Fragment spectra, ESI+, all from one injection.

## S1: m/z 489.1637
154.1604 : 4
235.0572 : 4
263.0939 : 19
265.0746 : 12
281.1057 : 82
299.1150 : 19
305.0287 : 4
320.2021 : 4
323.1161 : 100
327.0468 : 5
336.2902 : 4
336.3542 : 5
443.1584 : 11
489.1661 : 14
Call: Losses from the precursor: CH2O2 to 443.1584. Formula candidates: C25H26N2NaO7+, score 0.24. RT 3.6 min.

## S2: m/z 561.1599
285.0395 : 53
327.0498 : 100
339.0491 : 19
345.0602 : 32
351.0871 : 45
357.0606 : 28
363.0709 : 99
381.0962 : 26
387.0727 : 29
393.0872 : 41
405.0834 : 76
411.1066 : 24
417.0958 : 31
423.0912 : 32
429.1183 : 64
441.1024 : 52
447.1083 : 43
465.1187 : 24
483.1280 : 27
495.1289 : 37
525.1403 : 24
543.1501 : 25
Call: Ion C27H29O13+, likely [M+H]+ of C27H28O13; structure open. Confidence 0.77. RT 3.6 min.
Peaks: 285.0395 C15H9O6+; 327.0498 C17H11O7+; 345.0602 C17H13O8+; 351.0871 C20H15O6+; 357.0606 C18H13O8+; 363.0709 C17H15O9+; 387.0727 C19H15O9+; 405.0834 C19H17O10+; 429.1183 C22H21O9+; 441.1024 C19H21O12+; 447.1083 C25H19O8+; 465.1187 C25H21O9+ (loss of C2H8O4); 483.1280 C25H23O10+ (loss of C2H6O3); 495.1289 C26H23O10+ (loss of CH6O3); 525.1403 C27H25O11+ (loss of 2 H2O); 543.1501 C27H27O12+ (loss of H2O)

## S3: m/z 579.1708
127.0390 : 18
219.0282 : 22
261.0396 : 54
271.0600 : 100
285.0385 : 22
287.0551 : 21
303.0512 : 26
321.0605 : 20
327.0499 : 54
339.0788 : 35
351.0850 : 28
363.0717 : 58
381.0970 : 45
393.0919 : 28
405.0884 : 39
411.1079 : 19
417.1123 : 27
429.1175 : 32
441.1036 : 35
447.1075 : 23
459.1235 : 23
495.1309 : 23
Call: Ion formula probably C27H31O14+. Confidence 0.63. RT 3.7 min.
Peaks: 127.0390 C6H7O3+; 261.0396 C13H9O6+; 271.0600 C15H11O5+; 287.0551 C15H11O6+; 303.0512 C15H11O7+; 321.0605 C15H13O8+; 327.0499 C17H11O7+; 339.0788 C8H19O14+; 363.0717 C17H15O9+; 381.0970 C21H17O7+; 411.1079 C22H19O8+; 429.1175 C22H21O9+; 441.1036 C19H21O12+; 447.1075 C25H19O8+; 495.1309 C26H23O10+ (loss of CH8O4)

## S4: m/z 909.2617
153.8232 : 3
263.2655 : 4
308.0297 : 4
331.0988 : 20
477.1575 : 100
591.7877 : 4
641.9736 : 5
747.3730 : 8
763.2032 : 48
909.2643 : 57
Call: Tentatively Astrasikokioside I, CC1OC(OCC2OC(Oc3c(-c4ccc(O)cc4)oc4cc(OC5OC(C)C(O)C(O)C5O)cc(O)c4c3=O)C(OC3OC(C)C(O)C(O)C3O)C(O)C2O)C(O)C(O)C1O or a related isomer (C39H50O23, [M+Na]+). Class: Flavonoids. This ion alone may not settle the call. Confidence 0.52. RT 3.7 min.
Peaks: 477.1575 C18H30NaO13+; 909.2643 C39H50NaO23+ (precursor)

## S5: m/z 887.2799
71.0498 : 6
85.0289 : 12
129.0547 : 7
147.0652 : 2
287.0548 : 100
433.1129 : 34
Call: Tentatively Astrasikokioside I, CC1OC(OCC2OC(Oc3c(-c4ccc(O)cc4)oc4cc(OC5OC(C)C(O)C(O)C5O)cc(O)c4c3=O)C(OC3OC(C)C(O)C(O)C3O)C(O)C2O)C(O)C(O)C1O or a related isomer (C39H50O23, [M+H]+). Class: Flavonoids. Confidence 0.53. RT 3.7 min.
Peaks: 71.0498 C4H7O+; 85.0289 C4H5O2+; 129.0547 C6H9O3+; 287.0548 C15H11O6+; 433.1129 C21H21O10+
Chance of each structure for C39H50O23 [M+H]+: Astrasikokioside I, CC1OC(OCC2OC(Oc3c(-c4ccc(O)cc4)oc4cc(OC5OC(C)C(O)C(O)C5O)cc(O)c4c3=O)C(OC3OC(C)C(O)C(O)C3O)C(O)C2O)C(O)C(O)C1O: 27%; Kaempferol 3-isorhamninoside-7-rhamnoside, CC1OC(Oc2cc(O)c3c(=O)c(OC4OC(COC5OC(C)C(OC6OC(C)C(O)C(O)C6O)C(O)C5O)C(O)C(O)C4O)c(-c4ccc(O)cc4)oc3c2)C(O)C(O)C1O: 7%; CC1OC(Oc2cc(O)c3c(=O)c(OC4OC(COC5OC(C)C(O)C(O)C5OC5OC(C)C(O)C(O)C5O)C(O)C(O)C4O)c(-c4ccc(O)cc4)oc3c2)C(O)C(O)C1O: 4%; not listed: 62%

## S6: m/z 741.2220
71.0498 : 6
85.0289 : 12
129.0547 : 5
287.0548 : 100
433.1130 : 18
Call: Tentatively CC1OC(Oc2c(-c3ccc(O)cc3)oc3cc(OC4OC(CO)C(O)C(O)C4OC4OC(C)C(O)C(O)C4O)cc(O)c3c2=O)C(O)C(O)C1O or a related isomer (C33H40O19, [M+H]+). Class: Flavonoids. Confidence 0.53. RT 3.8 min.
Peaks: 71.0498 C4H7O+; 85.0289 C4H5O2+; 129.0547 C6H9O3+; 287.0548 C15H11O6+; 433.1130 C21H21O10+
Chance of each structure for C33H40O19 [M+H]+: Kaempferol-3-Glucoside-2''-Rhamnoside-7-Rhamnoside, CC1OC(Oc2cc(O)c3c(=O)c(OC4OC(CO)C(O)C(O)C4OC4OC(C)C(O)C(O)C4O)c(-c4ccc(O)cc4)oc3c2)C(O)C(O)C1O: 16%; CC1OC(Oc2cc(O)c3c(=O)c(OC4OC(C)C(O)C(O)C4OC4OC(CO)C(O)C(O)C4O)c(-c4ccc(O)cc4)oc3c2)C(O)C(O)C1O: 10%; CC1OC(Oc2c(-c3ccc(O)cc3)oc3cc(OC4OC(CO)C(O)C(O)C4OC4OC(C)C(O)C(O)C4O)cc(O)c3c2=O)C(O)C(O)C1O: 9%; CC1OC(Oc2cc(O)c3c(=O)c(OC4OC(C)C(OC5OC(CO)C(O)C(O)C5O)C(O)C4O)c(-c4ccc(O)cc4)oc3c2)C(O)C(O)C1O: 8%; not listed: 57%

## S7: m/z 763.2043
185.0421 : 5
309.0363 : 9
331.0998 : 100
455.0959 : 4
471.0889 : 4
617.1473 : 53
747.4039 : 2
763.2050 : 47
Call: Tentatively CC1OC(Oc2c(-c3ccc(O)cc3)oc3cc(OC4OC(CO)C(O)C(O)C4OC4OC(C)C(O)C(O)C4O)cc(O)c3c2=O)C(O)C(O)C1O or a related isomer (C33H40O19, [M+Na]+). Class: Flavonoids. Confidence 0.53. RT 3.8 min.
Peaks: 185.0421 C6H10NaO5+; 331.0998 C12H20NaO9+; 617.1473 C27H30NaO15+; 763.2050 C33H40NaO19+ (precursor)
Chance of each structure for C33H40O19 [M+Na]+: CC1OC(Oc2c(-c3ccc(O)cc3)oc3cc(OC4OC(CO)C(O)C(O)C4OC4OC(C)C(O)C(O)C4O)cc(O)c3c2=O)C(O)C(O)C1O: 32%; Kaempferol-3-Glucoside-2''-Rhamnoside-7-Rhamnoside, CC1OC(Oc2cc(O)c3c(=O)c(OC4OC(CO)C(O)C(O)C4OC4OC(C)C(O)C(O)C4O)c(-c4ccc(O)cc4)oc3c2)C(O)C(O)C1O: 23%; Kaempferol-3-O-robinoside-7-O-rhamnoside, CC1OC(OCC2OC(Oc3c(-c4ccc(O)cc4)oc4cc(OC5OC(C)C(O)C(O)C5O)cc(O)c4c3=O)C(O)C(O)C2O)C(O)C(O)C1O: 19%; not listed: 26%

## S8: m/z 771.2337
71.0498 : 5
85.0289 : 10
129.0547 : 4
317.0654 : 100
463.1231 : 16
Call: Tentatively COc1cc(-c2oc3cc(OC4OC(COC5OC(C)C(O)C(O)C5O)C(O)C(O)C4O)cc(O)c3c(=O)c2OC2OC(C)C(O)C(O)C2O)ccc1O or a related isomer (C34H42O20, [M+H]+). Class: Flavonoids. Confidence 0.52. RT 3.9 min.
Peaks: 71.0498 C4H7O+; 85.0289 C4H5O2+; 317.0654 C16H13O7+; 463.1231 C22H23O11+

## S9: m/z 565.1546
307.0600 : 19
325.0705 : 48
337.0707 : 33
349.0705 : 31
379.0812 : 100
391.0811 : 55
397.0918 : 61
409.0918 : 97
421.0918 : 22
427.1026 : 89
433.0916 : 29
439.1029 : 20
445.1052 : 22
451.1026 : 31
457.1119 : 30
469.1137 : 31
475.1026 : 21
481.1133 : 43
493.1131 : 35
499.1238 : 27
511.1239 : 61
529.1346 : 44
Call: Composition C26H29O14+; not identified further. Class: Flavonoids. Confidence 1.00. RT 4.0 min.
Peaks: 307.0600 C18H11O5+; 325.0705 C18H13O6+; 337.0707 C19H13O6+; 397.0918 C21H17O8+; 421.0918 C23H17O8+; 427.1026 C22H19O9+; 433.0916 C24H17O8+; 439.1029 C23H19O9+; 451.1026 C24H19O9+; 469.1137 C24H21O10+ (loss of C2H8O4); 475.1026 C26H19O9+ (loss of H10O5); 481.1133 C25H21O10+ (loss of CH8O4); 493.1131 C26H21O10+ (loss of H8O4); 499.1238 C25H23O11+ (loss of CH6O3); 511.1239 C26H23O11+ (loss of 3 H2O); 529.1346 C26H25O12+ (loss of 2 H2O)

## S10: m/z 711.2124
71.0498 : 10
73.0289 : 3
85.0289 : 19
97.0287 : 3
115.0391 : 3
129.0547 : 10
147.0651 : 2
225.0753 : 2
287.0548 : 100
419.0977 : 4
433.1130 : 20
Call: Ion C32H39O18+, likely [M+H]+ of C32H38O18; structure open. Class: Flavonoids. Confidence 0.99. RT 4.1 min.
Peaks: 71.0498 C4H7O+; 85.0289 C4H5O2+; 129.0547 C6H9O3+; 287.0548 C15H11O6+; 419.0977 C20H19O10+; 433.1130 C21H21O10+
Chance of each structure for C32H38O18 [M+H]+: hermannioside B, CC1OC(Oc2cc(O)c3c(=O)c(OC4OCC(O)C(O)C4OC4OC(C)C(O)C(O)C4O)c(-c4ccc(O)cc4)oc3c2)C(O)C(O)C1O: 14%; not listed: 86%

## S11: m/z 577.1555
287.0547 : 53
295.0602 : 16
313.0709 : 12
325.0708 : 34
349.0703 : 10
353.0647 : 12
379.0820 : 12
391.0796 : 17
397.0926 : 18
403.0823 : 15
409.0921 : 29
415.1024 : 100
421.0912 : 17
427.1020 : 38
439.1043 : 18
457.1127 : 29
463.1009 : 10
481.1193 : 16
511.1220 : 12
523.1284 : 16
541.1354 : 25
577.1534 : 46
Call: [M+H-H2O]+ of C27H30O15; probably Vicenin 2, O=c1cc(-c2ccc(O)cc2)oc2c(C3OC(CO)C(O)C(O)C3O)c(O)c(C3OC(CO)C(O)C(O)C3O)c(O)c12 or a near isomer. Confidence 0.71. RT 4.3 min.
Peaks: 287.0547 C15H11O6+; 295.0602 C17H11O5+; 313.0709 C17H13O6+; 325.0708 C18H13O6+; 349.0703 C20H13O6+; 379.0820 C21H15O7+; 397.0926 C21H17O8+; 409.0921 C22H17O8+; 415.1024 C21H19O9+; 427.1020 C22H19O9+; 439.1043 C23H19O9+; 457.1127 C23H21O10+; 541.1354 C27H25O12+ (loss of 2 H2O); 577.1534 C27H29O14+ (precursor)
Chance of each structure for C27H30O15 [M+H-H2O]+: Vicenin 2, O=c1cc(-c2ccc(O)cc2)oc2c(C3OC(CO)C(O)C(O)C3O)c(O)c(C3OC(CO)C(O)C(O)C3O)c(O)c12: 9%; O=c1c(-c2ccc(O)cc2)coc2c(C3OC(CO)C(O)C(O)C3O)c(O)c(C3OC(CO)C(O)C(O)C3O)c(O)c12: 6%; not listed: 85%

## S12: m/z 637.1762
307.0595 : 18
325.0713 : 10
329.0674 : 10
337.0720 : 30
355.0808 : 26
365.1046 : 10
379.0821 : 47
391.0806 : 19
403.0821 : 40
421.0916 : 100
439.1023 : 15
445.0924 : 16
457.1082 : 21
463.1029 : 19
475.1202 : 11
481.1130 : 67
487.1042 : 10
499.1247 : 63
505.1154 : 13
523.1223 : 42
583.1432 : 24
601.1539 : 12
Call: Composition C29H33O16+; not identified further. RT 4.3 min.

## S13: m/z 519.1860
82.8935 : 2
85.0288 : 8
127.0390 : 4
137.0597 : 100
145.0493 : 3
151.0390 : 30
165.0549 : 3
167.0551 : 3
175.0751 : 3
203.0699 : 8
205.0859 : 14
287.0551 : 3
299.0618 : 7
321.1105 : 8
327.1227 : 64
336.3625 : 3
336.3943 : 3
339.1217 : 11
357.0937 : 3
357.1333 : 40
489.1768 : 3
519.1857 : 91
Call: Tentatively 8-Hydroxypinoresinol 4'-glucoside, COc1cc(C2OCC3C(c4ccc(OC5OC(CO)C(O)C(O)C5O)c(OC)c4)OCC23O)ccc1O or a related isomer (C26H32O12, [M+H-H2O]+). Confidence 0.61. RT 4.3 min.
Peaks: 85.0288 C4H5O2+; 127.0390 C6H7O3+; 137.0597 C8H9O2+; 151.0390 C8H7O3+; 203.0699 C12H11O3+; 205.0859 C12H13O3+; 299.0618 C9H15O11+; 327.1227 C19H19O5+; 357.1333 C20H21O6+; 519.1857 C26H31O11+ (precursor)
Chance of each structure for C26H32O12 [M+H-H2O]+: 1-Hydroxypinoresinol 1-O-glucoside, COc1cc(C2OCC3(OC4OC(CO)C(O)C(O)C4O)C(c4ccc(O)c(OC)c4)OCC23)ccc1O: 9%; 8-Hydroxypinoresinol 4'-glucoside, COc1cc(C2OCC3C(c4ccc(OC5OC(CO)C(O)C(O)C5O)c(OC)c4)OCC23O)ccc1O: 8%; not listed: 83%

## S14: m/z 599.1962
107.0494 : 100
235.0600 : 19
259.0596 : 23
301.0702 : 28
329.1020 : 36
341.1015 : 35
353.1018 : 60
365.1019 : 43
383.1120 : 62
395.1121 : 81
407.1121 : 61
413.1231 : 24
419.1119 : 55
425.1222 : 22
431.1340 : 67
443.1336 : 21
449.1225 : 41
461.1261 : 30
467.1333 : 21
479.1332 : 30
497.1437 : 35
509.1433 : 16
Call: Likely Phloretin + C-Hex, C-Hex, O=C(CCc1ccc(O)cc1)c1c(O)c(C2OC(CO)C(O)C(O)C2O)c(O)c(C2OC(CO)C(O)C(O)C2O)c1O (C27H34O15, [M+H]+). Class: Linear 1,3-diarylpropanoids. Confidence 0.75. RT 4.4 min.
Peaks: 107.0494 C7H7O+ hydroxybenzyl; 235.0600 C12H11O5+; 301.0702 C16H13O6+; 329.1020 C18H17O6+; 341.1015 C19H17O6+; 419.1119 C24H19O7+; 431.1340 C22H23O9+; 449.1225 C25H21O8+; 467.1333 C25H23O9+; 479.1332 C26H23O9+; 497.1437 C26H25O10+
Chance of each structure for C27H34O15 [M+H]+: Phloretin + C-Hex, C-Hex, O=C(CCc1ccc(O)cc1)c1c(O)c(C2OC(CO)C(O)C(O)C2O)c(O)c(C2OC(CO)C(O)C(O)C2O)c1O: 75%; O=C(CCc1cc(C2OC(CO)C(O)C(O)C2O)c(O)c(C2OC(CO)C(O)C(O)C2O)c1)c1c(O)cc(O)cc1O: 4%; not listed: 21%

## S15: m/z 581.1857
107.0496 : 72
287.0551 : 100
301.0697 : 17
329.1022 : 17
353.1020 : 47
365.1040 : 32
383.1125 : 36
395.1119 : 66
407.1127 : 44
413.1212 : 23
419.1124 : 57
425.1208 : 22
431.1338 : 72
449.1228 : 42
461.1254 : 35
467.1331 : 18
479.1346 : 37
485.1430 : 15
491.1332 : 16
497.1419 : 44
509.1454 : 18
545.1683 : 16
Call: Ion C27H33O14+, likely [M+H]+ of C27H32O14; structure open. Confidence 0.80. RT 4.4 min.
Peaks: 107.0496 C7H7O+; 287.0551 C15H11O6+; 329.1022 C18H17O6+; 353.1020 C20H17O6+; 383.1125 C21H19O7+; 419.1124 C24H19O7+; 431.1338 C22H23O9+; 449.1228 C25H21O8+; 461.1254 C26H21O8+; 467.1331 C25H23O9+; 479.1346 C26H23O9+; 491.1332 C27H23O9+ (loss of H10O5); 509.1454 C27H25O10+ (loss of H8O4); 545.1683 C27H29O12+ (loss of 2 H2O)
Chance of each structure for C27H34O15 [M+H-H2O]+: Phloretin + C-Hex, C-Hex, O=C(CCc1ccc(O)cc1)c1c(O)c(C2OC(CO)C(O)C(O)C2O)c(O)c(C2OC(CO)C(O)C(O)C2O)c1O: 10%; not listed: 90%

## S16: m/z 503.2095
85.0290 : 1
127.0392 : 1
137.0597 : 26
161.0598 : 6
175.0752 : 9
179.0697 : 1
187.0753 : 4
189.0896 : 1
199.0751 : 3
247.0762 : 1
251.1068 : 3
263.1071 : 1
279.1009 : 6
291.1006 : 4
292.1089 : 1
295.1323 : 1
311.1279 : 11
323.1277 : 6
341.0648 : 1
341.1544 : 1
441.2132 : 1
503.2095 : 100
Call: Ion C21H36NaO12+, likely [M+Na]+ of C21H36O12; structure open. This scan alone may not settle the call. Confidence 0.84. RT 4.4 min.
Peaks: 85.0290 C4H5O2+; 137.0597 C8H9O2+; 161.0598 C10H9O2+; 175.0752 C11H11O2+; 187.0753 C12H11O2+; 199.0751 C13H11O2+; 251.1068 C17H15O2+; 503.2095 C21H36NaO12+ (precursor)

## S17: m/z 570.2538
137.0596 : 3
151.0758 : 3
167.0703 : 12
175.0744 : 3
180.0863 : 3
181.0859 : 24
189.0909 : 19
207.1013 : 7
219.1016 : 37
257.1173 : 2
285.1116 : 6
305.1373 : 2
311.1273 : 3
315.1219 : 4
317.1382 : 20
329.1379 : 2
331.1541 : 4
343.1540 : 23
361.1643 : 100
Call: Tentatively COc1cc(C2Oc3c(OC)cc(CCCO)cc3C2COC2OC(CO)C(O)C(O)C2O)cc(OC)c1O or a related isomer (C27H36O12, [M+NH4]+). Class: 2-arylbenzofuran flavonoids. Confidence 0.52. RT 4.4 min.
Peaks: 167.0703 C9H11O3+; 181.0859 C10H13O3+; 189.0909 C12H13O2+; 207.1013 C12H15O3+; 219.1016 C13H15O3+; 317.1382 C18H21O5+; 343.1540 C20H23O5+; 361.1643 C20H25O6+

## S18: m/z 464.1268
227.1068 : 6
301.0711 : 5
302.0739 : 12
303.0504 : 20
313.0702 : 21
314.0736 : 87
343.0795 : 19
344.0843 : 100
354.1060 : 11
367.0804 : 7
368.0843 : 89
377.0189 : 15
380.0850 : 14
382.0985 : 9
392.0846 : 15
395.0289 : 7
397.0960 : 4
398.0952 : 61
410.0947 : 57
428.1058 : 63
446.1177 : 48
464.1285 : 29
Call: Ion formula probably C22H23O11+. The selected precursor is its M+1 isotope peak. RT 4.5 min.

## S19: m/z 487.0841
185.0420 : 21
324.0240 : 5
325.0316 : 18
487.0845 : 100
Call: Tentatively Hyperoside, O=c1c(OC2OC(CO)C(O)C(O)C2O)c(-c2ccc(O)c(O)c2)oc2cc(O)cc(O)c12 or a related isomer (C21H20O12, [M+Na]+). Class: Flavonoids. Confidence 0.65. RT 4.5 min.
Peaks: 185.0420 C6H10NaO5+; 324.0240 C15H9NaO7+•; 325.0316 C15H10NaO7+; 487.0845 C21H20NaO12+ (precursor)
Chance of each structure for C21H20O12 [M+Na]+: Hyperoside, O=c1c(OC2OC(CO)C(O)C(O)C2O)c(-c2ccc(O)c(O)c2)oc2cc(O)cc(O)c12: 65%; Isoquercitroside, O=c1c(OC2OC(C(O)CO)C(O)C2O)c(-c2ccc(O)c(O)c2)oc2cc(O)cc(O)c12: 8%; not listed: 27%

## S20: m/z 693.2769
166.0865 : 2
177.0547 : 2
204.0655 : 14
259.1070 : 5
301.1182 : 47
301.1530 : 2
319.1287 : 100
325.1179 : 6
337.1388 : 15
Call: Ion formula probably C35H41N4O11+. Class: Tetrapyrroles and derivatives. Confidence 0.74. RT 4.8 min.
Peaks: 204.0655 C11H10NO3+; 301.1182 C16H17N2O4+; 319.1287 C16H19N2O5+; 325.1179 C18H17N2O4+

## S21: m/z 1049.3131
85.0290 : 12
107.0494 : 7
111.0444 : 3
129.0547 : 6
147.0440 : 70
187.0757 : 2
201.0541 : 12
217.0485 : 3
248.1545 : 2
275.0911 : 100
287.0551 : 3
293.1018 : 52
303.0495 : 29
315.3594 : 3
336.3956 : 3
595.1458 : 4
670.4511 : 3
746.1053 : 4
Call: Tentatively CC1OC(OCC2OC(Oc3c(-c4ccc(O)c(O)c4)oc4cc(OC5OC(C)C(O)C(O)C5O)cc(O)c4c3=O)C(OC3OC(C)C(OC(=O)C=Cc4ccc(O)cc4)C(O)C3O)C(O)C2O)C(O)C(O)C1O or a related isomer (C48H56O26, [M+H]+). Class: Flavonoids. Confidence 0.53. RT 4.8 min.
Peaks: 85.0290 C4H5O2+; 107.0494 C7H7O+; 129.0547 C6H9O3+; 147.0440 C9H7O2+; 201.0541 C12H9O3+; 275.0911 C15H15O5+; 293.1018 C15H17O6+; 303.0495 C15H11O7+; 595.1458 C30H27O13+
Chance of each structure for C48H56O26 [M+H]+: CC1OC(OCC2OC(Oc3c(-c4ccc(O)c(O)c4)oc4cc(OC5OC(C)C(O)C(O)C5O)cc(O)c4c3=O)C(OC3OC(C)C(O)C(O)C3O)C(O)C2OC(=O)C=Cc2ccc(O)cc2)C(O)C(O)C1O: 7%; CC1OC(OCC2OC(Oc3c(-c4ccc(O)c(O)c4)oc4cc(OC5OC(C)C(O)C(O)C5OC(=O)C=Cc5ccc(O)cc5)cc(O)c4c3=O)C(OC3OC(C)C(O)C(O)C3O)C(O)C2O)C(O)C(O)C1O (in silico): 4%; CC1OC(OCC2OC(Oc3c(-c4ccc(O)c(O)c4)oc4cc(OC5OC(C)C(O)C(O)C5O)cc(O)c4c3=O)C(OC3OC(C)C(OC(=O)C=Cc4ccc(O)cc4)C(O)C3O)C(O)C2O)C(O)C(O)C1O: 3%; CC1OC(OC2C(Oc3c(-c4ccc(O)c(O)c4)oc4cc(O)cc(O)c4c3=O)OC(COC3OC(C)C(O)C(OC4OC(C)C(O)C(O)C4O)C3OC(=O)C=Cc3ccc(O)cc3)C(O)C2O)C(O)C(O)C1O (in silico): 3%; not listed: 83%

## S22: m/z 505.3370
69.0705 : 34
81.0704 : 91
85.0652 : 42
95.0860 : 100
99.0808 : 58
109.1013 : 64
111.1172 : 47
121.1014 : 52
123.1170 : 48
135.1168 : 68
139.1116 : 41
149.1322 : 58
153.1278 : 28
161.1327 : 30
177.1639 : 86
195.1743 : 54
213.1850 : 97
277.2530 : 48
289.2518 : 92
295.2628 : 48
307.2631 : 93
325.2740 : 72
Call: Losses from the precursor: C6H12O6 to 325.2740. Formula candidates: C26H49O9+, score 0.80. The first would be C26H48O9 as [M+H]+. Under C26H49O9+: fragments: 325.2740 C20H37O3+, 307.2631 C20H35O2+, 295.2628 C19H35O2+, 277.2530 C19H33O+, 213.1850 C13H25O2+, 195.1743 C13H23O+, 177.1639 C13H21+, 161.1327 C12H17+, 153.1278 C10H17O+, 149.1322 C11H17+, 139.1116 C9H15O+, 135.1168 C10H15+, 123.1170 C9H15+, 121.1014 C9H13+, 111.1172 C8H15+, 109.1013 C8H13+, 99.0808 C6H11O+, 95.0860 C7H11+, 85.0652 C5H9O+, 81.0704 C6H9+, 69.0705 C5H9+. RT 4.8 min.

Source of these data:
Sample origin: Amorpha fruticosa
Mass spectrometer: Orbitrap Fusion
Study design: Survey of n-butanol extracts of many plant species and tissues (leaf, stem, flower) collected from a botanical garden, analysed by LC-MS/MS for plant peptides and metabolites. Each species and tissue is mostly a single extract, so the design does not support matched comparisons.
Run details: setting: botanical garden, adult live plants
Title: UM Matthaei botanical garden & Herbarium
Keywords: Plant peptides
